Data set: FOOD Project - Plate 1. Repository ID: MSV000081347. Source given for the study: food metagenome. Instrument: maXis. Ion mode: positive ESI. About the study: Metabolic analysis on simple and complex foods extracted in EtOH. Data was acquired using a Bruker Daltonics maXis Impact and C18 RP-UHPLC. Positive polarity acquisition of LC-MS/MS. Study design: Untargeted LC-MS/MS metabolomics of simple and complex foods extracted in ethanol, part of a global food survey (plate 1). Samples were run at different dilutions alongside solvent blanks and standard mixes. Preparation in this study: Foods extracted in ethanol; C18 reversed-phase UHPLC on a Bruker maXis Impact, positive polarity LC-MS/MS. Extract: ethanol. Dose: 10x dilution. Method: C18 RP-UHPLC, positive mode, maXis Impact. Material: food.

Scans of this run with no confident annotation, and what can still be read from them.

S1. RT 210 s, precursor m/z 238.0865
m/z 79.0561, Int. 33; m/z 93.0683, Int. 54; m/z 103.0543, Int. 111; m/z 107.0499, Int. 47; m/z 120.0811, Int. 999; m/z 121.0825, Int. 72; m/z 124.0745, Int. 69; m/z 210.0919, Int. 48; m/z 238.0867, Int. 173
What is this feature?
Formula candidates: C15H12NO2+ 0.89. If right, neutral C15H11NO2, [M+H]+. If C15H12NO2+: main product ions: 210.0919 C14H12NO+, 107.0499 C7H7O+, 103.0543 C8H7+. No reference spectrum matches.

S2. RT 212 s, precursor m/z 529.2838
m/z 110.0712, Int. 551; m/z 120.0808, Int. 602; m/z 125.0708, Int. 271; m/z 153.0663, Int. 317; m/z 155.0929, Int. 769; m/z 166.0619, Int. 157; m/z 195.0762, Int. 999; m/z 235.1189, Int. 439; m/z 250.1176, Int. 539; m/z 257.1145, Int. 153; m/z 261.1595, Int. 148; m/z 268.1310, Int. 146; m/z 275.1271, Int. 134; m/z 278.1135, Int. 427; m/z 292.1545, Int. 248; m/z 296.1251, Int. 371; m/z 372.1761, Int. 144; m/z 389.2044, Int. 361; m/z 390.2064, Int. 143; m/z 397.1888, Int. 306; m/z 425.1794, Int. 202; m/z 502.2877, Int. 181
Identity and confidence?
Fragments with one fitting formula: 155.0929 C6H11N4O+, 153.0663 C7H9N2O2+, 120.0808 C8H10N+, 110.0712 C5H8N3+. Commonly read as 120.0808 (phenylalanine immonium), 110.0712 (histidine immonium), though other structures fit. Formula: undetermined. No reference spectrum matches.

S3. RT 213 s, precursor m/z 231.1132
m/z 80.0508, Int. 82; m/z 91.0540, Int. 21 (C7H7+); m/z 103.0547, Int. 32 (C8H7+); m/z 121.0756, Int. 49 (C7H9N2+); m/z 122.0806, Int. 19; m/z 123.0438, Int. 109 (C7H7O2+); m/z 130.0631, Int. 18; m/z 139.0852, Int. 40; m/z 145.0671, Int. 20; m/z 147.0449, Int. 108 (C9H7O2+ (loss of C4H8N2)); m/z 168.0821, Int. 23; m/z 172.0743, Int. 18; m/z 185.0993, Int. 21; m/z 213.0952, Int. 23; m/z 215.0814, Int. 86 (C12H11N2O2+ (loss of CH4)); m/z 229.0581, Int. 30; m/z 229.0995, Int. 22; m/z 231.1131, Int. 999 (C13H15N2O2+ (precursor))
What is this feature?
Ion formula probably C13H15N2O2+.

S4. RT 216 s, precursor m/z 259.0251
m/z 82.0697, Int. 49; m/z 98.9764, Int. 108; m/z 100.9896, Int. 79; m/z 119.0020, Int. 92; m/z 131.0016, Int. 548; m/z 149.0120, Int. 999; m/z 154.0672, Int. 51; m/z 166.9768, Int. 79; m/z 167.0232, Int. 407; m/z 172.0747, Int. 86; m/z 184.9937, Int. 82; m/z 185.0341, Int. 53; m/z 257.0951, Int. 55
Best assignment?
Likely metal adduct ion.

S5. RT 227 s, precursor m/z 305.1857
m/z 105.0682, Int. 55; m/z 107.0488, Int. 43 (C7H7O+); m/z 120.0794, Int. 114; m/z 137.0603, Int. 69 (C8H9O2+); m/z 146.0965, Int. 999 (C10H12N+); m/z 147.1008, Int. 145; m/z 149.0132, Int. 68; m/z 192.1013, Int. 435 (C11H14NO2+); m/z 193.1026, Int. 76
What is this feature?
Ion C17H25N2O3+, likely [M+H]+ of C17H24N2O3; structure open. Likely class: Carboxylic acids and derivatives.

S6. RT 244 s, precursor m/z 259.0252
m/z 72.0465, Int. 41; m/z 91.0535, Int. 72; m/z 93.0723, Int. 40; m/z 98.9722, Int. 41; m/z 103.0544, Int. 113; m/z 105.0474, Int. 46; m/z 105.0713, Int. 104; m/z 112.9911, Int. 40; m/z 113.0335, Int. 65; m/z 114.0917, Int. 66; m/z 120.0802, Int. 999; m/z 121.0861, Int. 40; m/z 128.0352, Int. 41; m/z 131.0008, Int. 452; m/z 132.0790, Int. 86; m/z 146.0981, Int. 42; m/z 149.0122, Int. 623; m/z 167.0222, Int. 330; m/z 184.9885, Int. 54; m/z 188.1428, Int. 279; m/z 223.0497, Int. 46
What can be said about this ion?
Likely metal adduct ion. This scan alone may not settle the call.

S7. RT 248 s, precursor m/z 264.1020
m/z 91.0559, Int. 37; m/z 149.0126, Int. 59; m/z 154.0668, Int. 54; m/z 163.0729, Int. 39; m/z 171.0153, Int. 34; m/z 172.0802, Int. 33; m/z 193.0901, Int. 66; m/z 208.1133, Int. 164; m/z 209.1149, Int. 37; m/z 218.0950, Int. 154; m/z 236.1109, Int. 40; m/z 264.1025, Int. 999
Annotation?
Formula candidates: C14H15FNO3+ 0.16. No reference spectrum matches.

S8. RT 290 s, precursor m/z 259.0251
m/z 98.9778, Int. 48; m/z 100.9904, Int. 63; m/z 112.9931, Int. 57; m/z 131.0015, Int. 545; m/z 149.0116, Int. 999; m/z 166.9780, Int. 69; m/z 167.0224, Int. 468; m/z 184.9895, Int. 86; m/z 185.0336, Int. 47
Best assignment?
Likely metal adduct ion.
